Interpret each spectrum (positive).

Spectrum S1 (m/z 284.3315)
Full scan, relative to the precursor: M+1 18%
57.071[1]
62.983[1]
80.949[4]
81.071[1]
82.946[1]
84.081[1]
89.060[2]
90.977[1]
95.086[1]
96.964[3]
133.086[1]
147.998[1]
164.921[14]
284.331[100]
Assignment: Best ion formula, uncertain: C19H42N+. The call may need more than this one scan. RT = 6.9 min Energy setting: 27.5.

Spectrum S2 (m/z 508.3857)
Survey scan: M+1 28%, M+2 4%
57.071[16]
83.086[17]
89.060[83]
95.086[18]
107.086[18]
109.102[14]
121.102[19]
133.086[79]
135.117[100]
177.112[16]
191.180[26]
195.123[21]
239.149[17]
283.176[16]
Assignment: Likely formula C26H50O8 ([M+NH4]+, ion C26H54NO8+). Estimated probability 0.77. RT = 6.9 min Energy setting: 27.5.
Peak formulas, by exact mass: 57.071 = C4H9+; 83.086 = C6H11+; 89.060 = C4H9O2+; 95.086 = C7H11+; 107.086 = C8H11+; 109.102 = C8H13+; 133.086 = C6H13O3+; 177.112 = C8H17O4+; 191.180 = C14H23+; 195.123 = C8H19O5+; 239.149 = C10H23O6+; 283.176 = C12H27O7+

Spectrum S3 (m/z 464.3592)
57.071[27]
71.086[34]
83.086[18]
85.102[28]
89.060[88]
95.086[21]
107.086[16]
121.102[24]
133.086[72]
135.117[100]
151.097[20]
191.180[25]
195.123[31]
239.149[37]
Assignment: Best ion formula, uncertain: C24H50NO7+. The call may need more than this one scan. Estimated probability 0.81. The spectrum may be mixed. RT = 6.9 min Energy setting: 27.5.
Chance of each structure for C24H46O7 [M+NH4]+: Tetraethylene glycol di(2-ethylhexanoate), CCCCC(CC)C(=O)OCCOCCOCCOCCOC(=O)C(CC)CCCC (0.48); 2-[2-[2-(2-octanoyloxyethoxy)ethoxy]ethoxy]ethyl octanoate, CCCCCCCC(=O)OCCOCCOCCOCCOC(=O)CCCCCCC (0.03); something else (0.49)
Peak formulas, by exact mass: 57.071 = C4H9+; 71.086 = C5H11+; 83.086 = C6H11+; 85.102 = C6H13+; 95.086 = C7H11+; 107.086 = C8H11+; 151.097 = C6H15O4+; 191.180 = C14H23+; 195.123 = C8H19O5+; 239.149 = C10H23O6+

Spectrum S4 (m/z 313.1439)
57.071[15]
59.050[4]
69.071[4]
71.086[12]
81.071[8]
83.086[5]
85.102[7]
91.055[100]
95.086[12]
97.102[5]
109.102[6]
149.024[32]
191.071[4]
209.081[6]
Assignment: [M+H]+ of C19H20O4; probably Benzyl butyl phthalate, CCCCOC(=O)c1ccccc1C(=O)OCc1ccccc1 or a near isomer. Estimated probability 0.88. The spectrum may be mixed. RT = 7.0 min Energy setting: 27.5.
Chance of each structure for C19H20O4 [M+H]+: Benzyl butyl phthalate, CCCCOC(=O)c1ccccc1C(=O)OCc1ccccc1 (0.88); something else (0.12)
Peak formulas, by exact mass: 57.071 = C4H9+; 69.071 = C5H9+; 71.086 = C5H11+; 81.071 = C6H9+; 83.086 = C6H11+; 85.102 = C6H13+; 91.055 = C7H7+; 95.086 = C7H11+; 97.102 = C7H13+; 109.102 = C8H13+; 149.024 = C8H5O3+ (C11H16O lost); 209.081 = C11H13O4+ (C8H8 lost)

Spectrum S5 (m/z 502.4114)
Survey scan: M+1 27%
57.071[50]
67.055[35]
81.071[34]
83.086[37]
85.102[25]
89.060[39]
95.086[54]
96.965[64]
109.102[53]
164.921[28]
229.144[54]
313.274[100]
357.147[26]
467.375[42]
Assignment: Best ion formula, uncertain: C28H56NO6+. Estimated probability 0.89. RT = 6.6 min Energy setting: 27.5.
Peak formulas, by exact mass: 57.071 = C4H9+; 67.055 = C5H7+; 81.071 = C6H9+; 83.086 = C6H11+; 85.102 = C6H13+; 95.086 = C7H11+; 109.102 = C8H13+; 229.144 = C12H21O4+; 467.375 = C28H51O5+ (H2O + NH3 lost)

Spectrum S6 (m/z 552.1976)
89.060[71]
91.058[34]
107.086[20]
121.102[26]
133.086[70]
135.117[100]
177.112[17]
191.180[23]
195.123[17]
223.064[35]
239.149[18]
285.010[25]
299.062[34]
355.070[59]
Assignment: By mass alone: 133.086 C6H13O3+, 107.086 C8H11+, 89.060 C4H9O2+. Possible markers: 133.086 (polyethylene glycol unit), 89.060 (polyethylene glycol unit). No confident formula. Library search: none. The spectrum may be mixed. RT = 6.9 min Energy setting: 27.5.

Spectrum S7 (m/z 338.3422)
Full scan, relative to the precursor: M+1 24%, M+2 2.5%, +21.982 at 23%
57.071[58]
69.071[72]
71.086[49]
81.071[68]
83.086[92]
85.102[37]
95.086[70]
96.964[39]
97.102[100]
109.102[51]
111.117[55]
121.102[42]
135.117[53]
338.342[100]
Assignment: Likely formula C22H43NO ([M+H]+, ion C22H44NO+). Estimated probability 0.94. RT = 6.8 min Energy setting: 27.5.
Peak formulas, by exact mass: 57.071 = C4H9+; 69.071 = C5H9+; 71.086 = C5H11+; 81.071 = C6H9+; 83.086 = C6H11+; 85.102 = C6H13+; 95.086 = C7H11+; 97.102 = C7H13+; 109.102 = C8H13+; 111.117 = C8H15+; 338.342 = precursor

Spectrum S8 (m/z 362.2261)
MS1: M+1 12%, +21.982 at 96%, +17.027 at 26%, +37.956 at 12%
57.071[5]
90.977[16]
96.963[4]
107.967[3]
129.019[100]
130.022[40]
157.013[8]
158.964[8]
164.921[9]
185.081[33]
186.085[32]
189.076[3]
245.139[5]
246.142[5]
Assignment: Likely Tributyl citrate, CCCCOC(=O)CC(O)(CC(=O)OCCCC)C(=O)OCCCC (C18H32O7, [M+H]+). Class: Carboxylic acids and derivatives. The selected precursor is its M+1 isotope peak. Estimated probability 0.77. RT = 7.0 min Energy setting: 27.5.

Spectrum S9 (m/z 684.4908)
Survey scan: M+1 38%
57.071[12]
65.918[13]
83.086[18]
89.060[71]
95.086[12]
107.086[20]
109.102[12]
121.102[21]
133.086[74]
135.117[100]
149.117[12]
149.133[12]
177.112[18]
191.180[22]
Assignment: Likely formula C34H66O12 ([M+NH4]+, ion C34H70NO12+). Estimated probability 0.70. RT = 7.0 min Energy setting: 27.5.
Chance of each structure for C34H66O12 [M+NH4]+: CC(C)CC(C)(C#CC(C)(CC(C)C)OCCOCCOCCOCCOCCO)OCCOCCOCCOCCOCCO (0.35); something else (0.65)
Peak formulas, by exact mass: 57.071 = C4H9+; 83.086 = C6H11+; 89.060 = C4H9O2+; 95.086 = C7H11+; 107.086 = C8H11+; 109.102 = C8H13+; 133.086 = C6H13O3+; 177.112 = C8H17O4+; 191.180 = C14H23+

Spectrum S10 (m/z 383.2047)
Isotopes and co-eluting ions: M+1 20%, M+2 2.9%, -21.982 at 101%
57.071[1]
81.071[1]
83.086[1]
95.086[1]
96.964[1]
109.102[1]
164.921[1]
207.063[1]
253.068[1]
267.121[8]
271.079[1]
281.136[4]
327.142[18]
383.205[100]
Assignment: Likely Tributyl citrate, CCCCOC(=O)CC(O)(CC(=O)OCCCC)C(=O)OCCCC (C18H32O7, [M+Na]+). Estimated probability 0.89. RT = 6.6 min Energy setting: 27.5.
Chance of each structure for C18H32O7 [M+Na]+: Tributyl citrate, CCCCOC(=O)CC(O)(CC(=O)OCCCC)C(=O)OCCCC (0.89); tris(2-methylpropyl) 2-hydroxypropane-1,2,3-tricarboxylate, CC(C)COC(=O)CC(O)(CC(=O)OCC(C)C)C(=O)OCC(C)C (0.06); something else (0.05)
Peak formulas, by exact mass: 57.071 = C4H9+ (*CCCC); 95.086 = C7H11+; 109.102 = C8H13+; 207.063 = C9H12NaO4+ (C9H20O3 lost); 267.121 = C12H20NaO5+ (C6H12O2 lost); 271.079 = C10H16NaO7+ (C8H16 lost); 281.136 = C13H22NaO5+ (C5H10O2 lost); 327.142 = C14H24NaO7+ (C4H8 lost); 383.205 = precursor

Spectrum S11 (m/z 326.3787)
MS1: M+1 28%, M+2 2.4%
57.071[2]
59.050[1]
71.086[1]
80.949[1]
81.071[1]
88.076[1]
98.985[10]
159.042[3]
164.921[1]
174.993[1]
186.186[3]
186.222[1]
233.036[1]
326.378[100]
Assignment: Best ion formula, uncertain: C22H48N+. RT = 6.9 min Energy setting: 27.5.

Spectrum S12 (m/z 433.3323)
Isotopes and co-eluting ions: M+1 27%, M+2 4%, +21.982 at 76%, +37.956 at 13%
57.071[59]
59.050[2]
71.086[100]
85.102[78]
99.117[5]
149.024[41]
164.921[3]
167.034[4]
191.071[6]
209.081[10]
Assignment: Likely formula C27H44O4 ([M+H]+, ion C27H45O4+). Estimated probability 0.91. RT = 6.9 min Energy setting: 27.5.
Chance of each structure for C27H44O4 [M+H]+: CC(C)CCCCCCCOC(=O)c1ccccc1C(=O)OCCCCCCC(C)C (0.14); 2-O-decyl 1-O-nonyl benzene-1,2-dicarboxylate, CCCCCCCCCCOC(=O)c1ccccc1C(=O)OCCCCCCCCC (0.09); something else (0.77)
Peak formulas, by exact mass: 57.071 = C4H9+; 71.086 = C5H11+; 85.102 = C6H13+; 99.117 = C7H15+; 149.024 = C8H5O3+; 191.071 = C11H11O3+; 209.081 = C11H13O4+

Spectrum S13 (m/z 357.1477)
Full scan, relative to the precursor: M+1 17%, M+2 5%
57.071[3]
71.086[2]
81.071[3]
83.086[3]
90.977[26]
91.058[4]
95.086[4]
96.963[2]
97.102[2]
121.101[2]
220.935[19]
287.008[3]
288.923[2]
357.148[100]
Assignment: By mass alone: 97.102 C7H13+, 95.086 C7H11+, 83.086 C6H11+, 81.071 C6H9+, 71.086 C5H11+, 57.071 C4H9+. No confident formula. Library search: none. RT = 6.8 min Energy setting: 27.5.

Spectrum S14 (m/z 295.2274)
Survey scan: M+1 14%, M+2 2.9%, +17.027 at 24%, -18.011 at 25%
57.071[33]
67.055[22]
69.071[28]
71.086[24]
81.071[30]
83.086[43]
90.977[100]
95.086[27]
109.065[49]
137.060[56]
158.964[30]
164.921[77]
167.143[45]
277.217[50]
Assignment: The ion is C18H31O3+. Estimated probability 0.99. RT = 6.8 min Energy setting: 27.5.
Peak formulas, by exact mass: 57.071 = C4H9+; 67.055 = C5H7+; 69.071 = C5H9+; 71.086 = C5H11+; 81.071 = C6H9+; 83.086 = C6H11+; 95.086 = C7H11+; 109.065 = C7H9O+ (C11H22O2 lost); 137.060 = C8H9O2+ (C10H22O lost); 167.143 = C11H19O+ (C7H12O2 lost); 277.217 = C18H29O2+ (H2O lost)

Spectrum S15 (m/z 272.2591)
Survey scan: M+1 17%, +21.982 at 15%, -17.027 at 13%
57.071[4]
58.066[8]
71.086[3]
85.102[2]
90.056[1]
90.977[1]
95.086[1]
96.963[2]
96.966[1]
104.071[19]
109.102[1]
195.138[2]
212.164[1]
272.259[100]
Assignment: Tentatively 2-(Dodecyldimethylammonio)acetate, CCCCCCCCCCCC[N+](C)(C)CC(=O)[O-] or a related isomer (C16H33NO2, [M+H]+). Estimated probability 0.69. RT = 6.7 min Energy setting: 27.5.
Chance of each structure for C16H33NO2 [M+H]+: 2-(Dodecyldimethylammonio)acetate, CCCCCCCCCCCC[N+](C)(C)CC(=O)[O-] (0.69); something else (0.31)
Peak formulas, by exact mass: 57.071 = C4H9+; 58.066 = C3H8N+; 71.086 = C5H11+; 85.102 = C6H13+ (C10H21NO2 lost); 104.071 = C4H10NO2+ (C12H24 lost); 109.102 = C8H13+ (C8H21NO2 lost); 272.259 = precursor

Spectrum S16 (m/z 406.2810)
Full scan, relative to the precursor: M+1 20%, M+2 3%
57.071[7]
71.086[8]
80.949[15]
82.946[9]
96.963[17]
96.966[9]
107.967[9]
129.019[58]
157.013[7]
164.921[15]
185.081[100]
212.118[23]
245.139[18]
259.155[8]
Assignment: Tentatively CCCCCCOC(=O)C(O)(CC(=O)OCCCC)CC(=O)OCCCC or a related isomer (C20H36O7, [M+NH4]+). Estimated probability 0.52. RT = 6.6 min Energy setting: 27.5.
Chance of each structure for C20H36O7 [M+NH4]+: CCCCCCOC(=O)C(O)(CC(=O)OCCCC)CC(=O)OCCCC (0.41); CCCCCCOC(=O)CC(O)(CC(=O)OCCCC)C(=O)OCCCC (in silico) (0.07); something else (0.52)
Peak formulas, by exact mass: 57.071 = C4H9+; 71.086 = C5H11+; 129.019 = C5H5O4+; 157.013 = C6H5O5+; 185.081 = C9H13O4+; 245.139 = C12H21O5+ (C8H19NO2 lost); 259.155 = C13H23O5+ (C7H17NO2 lost)

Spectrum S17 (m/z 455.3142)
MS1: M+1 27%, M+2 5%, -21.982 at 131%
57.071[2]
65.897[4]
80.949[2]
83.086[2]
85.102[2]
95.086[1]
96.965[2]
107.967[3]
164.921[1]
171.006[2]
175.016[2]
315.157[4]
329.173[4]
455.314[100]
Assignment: Best ion formula, uncertain: C27H44NaO4+. A better scan would help confirm this. RT = 6.9 min Energy setting: 27.5.

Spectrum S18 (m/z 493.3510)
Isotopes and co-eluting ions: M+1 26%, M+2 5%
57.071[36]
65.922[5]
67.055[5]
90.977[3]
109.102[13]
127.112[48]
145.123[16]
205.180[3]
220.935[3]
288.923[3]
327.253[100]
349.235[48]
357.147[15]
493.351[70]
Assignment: Best ion formula, uncertain: C27H50NaO6+. RT = 6.8 min Energy setting: 27.5.
Peak formulas, by exact mass: 57.071 = C4H9+; 67.055 = C5H7+; 109.102 = C8H13+; 127.112 = C8H15O+; 145.123 = C8H17O2+; 327.253 = C19H35O4+ (C8H15NaO2 lost); 493.351 = precursor

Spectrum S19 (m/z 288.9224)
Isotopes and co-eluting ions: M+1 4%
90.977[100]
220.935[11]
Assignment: Likely inorganic or metal-containing ion. Estimated probability 0.80. RT = 6.6 min Energy setting: 27.5.

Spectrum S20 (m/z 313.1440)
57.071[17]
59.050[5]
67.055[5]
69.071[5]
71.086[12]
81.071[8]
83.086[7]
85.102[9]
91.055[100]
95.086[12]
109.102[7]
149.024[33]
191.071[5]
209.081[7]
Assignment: [M+H]+ of C19H20O4; probably Benzyl butyl phthalate, CCCCOC(=O)c1ccccc1C(=O)OCc1ccccc1 or a near isomer. Class: Benzene and substituted derivatives. Estimated probability 0.86. The spectrum may be mixed. RT = 6.6 min Energy setting: 27.5.
Chance of each structure for C19H20O4 [M+H]+: Benzyl butyl phthalate, CCCCOC(=O)c1ccccc1C(=O)OCc1ccccc1 (0.86); something else (0.14)
Peak formulas, by exact mass: 57.071 = C4H9+; 59.050 = C3H7O+; 67.055 = C5H7+; 69.071 = C5H9+; 71.086 = C5H11+; 81.071 = C6H9+; 83.086 = C6H11+; 85.102 = C6H13+; 91.055 = C7H7+; 95.086 = C7H11+; 109.102 = C8H13+; 149.024 = C8H5O3+ (C11H16O lost); 191.071 = C11H11O3+ (C8H10O lost); 209.081 = C11H13O4+ (C8H8 lost)

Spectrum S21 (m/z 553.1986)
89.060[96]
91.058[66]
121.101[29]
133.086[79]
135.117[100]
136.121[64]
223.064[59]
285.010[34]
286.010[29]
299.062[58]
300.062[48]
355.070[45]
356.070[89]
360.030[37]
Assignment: By mass alone: 133.086 C6H13O3+, 89.060 C4H9O2+. Possible markers: 133.086 (polyethylene glycol unit), 89.060 (polyethylene glycol unit). No confident formula. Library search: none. RT = 6.9 min Energy setting: 27.5.

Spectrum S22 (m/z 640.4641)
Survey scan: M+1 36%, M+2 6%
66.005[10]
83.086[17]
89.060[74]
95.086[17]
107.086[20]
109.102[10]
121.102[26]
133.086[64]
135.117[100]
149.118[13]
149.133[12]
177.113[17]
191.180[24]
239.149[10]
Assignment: Best ion formula, uncertain: C32H66NO11+. The call may need more than this one scan. Estimated probability 0.79. RT = 6.8 min Energy setting: 27.5.
Peak formulas, by exact mass: 83.086 = C6H11+; 89.060 = C4H9O2+; 95.086 = C7H11+; 107.086 = C8H11+; 109.102 = C8H13+; 133.086 = C6H13O3+; 177.113 = C8H17O4+; 191.180 = C14H23+; 239.149 = C10H23O6+

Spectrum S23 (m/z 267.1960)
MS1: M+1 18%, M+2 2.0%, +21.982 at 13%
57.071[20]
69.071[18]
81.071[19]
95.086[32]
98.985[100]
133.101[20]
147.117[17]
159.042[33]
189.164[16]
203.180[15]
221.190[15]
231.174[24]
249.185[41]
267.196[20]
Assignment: The ion is C16H27O3+. Estimated probability 0.96. RT = 7.0 min Energy setting: 27.5.
Peak formulas, by exact mass: 57.071 = C4H9+; 69.071 = C5H9+ (C11H18O3 lost); 81.071 = C6H9+ (C10H18O3 lost); 95.086 = C7H11+ (C9H16O3 lost); 133.101 = C10H13+ (C6H14O3 lost); 147.117 = C11H15+ (C5H12O3 lost); 189.164 = C14H21+ (C2H6O3 lost); 203.180 = C15H23+ (CH2O2 + H2O lost); 221.190 = C15H25O+ (CH2O2 lost); 249.185 = C16H25O2+ (H2O lost); 267.196 = precursor

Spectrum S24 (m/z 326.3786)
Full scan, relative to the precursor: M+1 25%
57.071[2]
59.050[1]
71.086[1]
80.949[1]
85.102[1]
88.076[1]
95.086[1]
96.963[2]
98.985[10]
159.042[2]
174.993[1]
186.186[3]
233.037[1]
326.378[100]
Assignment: Best ion formula, uncertain: C22H48N+. RT = 6.5 min Energy setting: 27.5.

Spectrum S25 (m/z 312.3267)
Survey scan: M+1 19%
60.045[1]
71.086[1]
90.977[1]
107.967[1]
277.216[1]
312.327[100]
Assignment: Best ion formula, uncertain: C20H42NO+. The call may need more than this one scan. RT = 6.6 min Energy setting: 27.5.

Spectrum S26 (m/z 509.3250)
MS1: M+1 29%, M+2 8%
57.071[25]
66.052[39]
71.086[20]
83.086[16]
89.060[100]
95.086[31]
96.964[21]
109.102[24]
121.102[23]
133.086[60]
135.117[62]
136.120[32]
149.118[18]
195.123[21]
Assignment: Best ion formula, uncertain: C27H50KO6+. RT = 6.7 min Energy setting: 27.5.
Peak formulas, by exact mass: 57.071 = C4H9+; 71.086 = C5H11+; 83.086 = C6H11+; 95.086 = C7H11+; 109.102 = C8H13+; 195.123 = C8H19O5+

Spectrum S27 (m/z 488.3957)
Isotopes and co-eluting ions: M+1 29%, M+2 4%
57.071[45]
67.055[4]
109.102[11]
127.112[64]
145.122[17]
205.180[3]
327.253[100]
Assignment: Best ion formula, uncertain: C27H54NO6+. RT = 6.9 min Energy setting: 27.5.
Peak formulas, by exact mass: 57.071 = C4H9+; 67.055 = C5H7+; 109.102 = C8H13+; 127.112 = C8H15O+; 145.122 = C8H17O2+

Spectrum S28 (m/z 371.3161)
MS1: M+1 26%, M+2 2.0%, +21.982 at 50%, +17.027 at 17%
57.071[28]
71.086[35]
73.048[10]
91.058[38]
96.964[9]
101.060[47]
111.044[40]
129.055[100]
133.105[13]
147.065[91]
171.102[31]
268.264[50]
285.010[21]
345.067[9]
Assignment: [M+H]+ of C22H42O4; best candidate, uncertain: Di(2-ethylhexyl) adipate, CCCCC(CC)COC(=O)CCCCC(=O)OCC(CC)CCCC. Estimated probability 0.68. RT = 6.9 min Energy setting: 27.5.
Chance of each structure for C22H42O4 [M+H]+: Di(2-ethylhexyl) adipate, CCCCC(CC)COC(=O)CCCCC(=O)OCC(CC)CCCC (0.68); Dioctyl adipate, CCCCCCCCOC(=O)CCCCC(=O)OCCCCCCCC (0.08); something else (0.24)
Peak formulas, by exact mass: 57.071 = C4H9+; 71.086 = C5H11+; 101.060 = C5H9O2+; 111.044 = C6H7O2+; 129.055 = C6H9O3+; 147.065 = C6H11O4+; 171.102 = C9H15O3+

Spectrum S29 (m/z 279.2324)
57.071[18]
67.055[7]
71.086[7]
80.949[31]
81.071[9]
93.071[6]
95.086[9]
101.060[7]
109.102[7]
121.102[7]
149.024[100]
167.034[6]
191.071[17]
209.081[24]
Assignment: The ion is C18H31O2+. This ion alone may not settle the call. Much of the strong signal is not assigned to this ion. The spectrum may be mixed. RT = 6.7 min Energy setting: 27.5.

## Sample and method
Organism: Homo sapiens
Instrument: Thermo Q Exactive Orbitrap
This injection: extract: hexane phase (neutral lipids); material: adipose tissue; clinical group: healthy; sample source: Gluteal WAT; extraction phase: HEX; chromatography: Reversed phase; Thermo Accucore C18 (150 x 2.1mm,2.6um)
Data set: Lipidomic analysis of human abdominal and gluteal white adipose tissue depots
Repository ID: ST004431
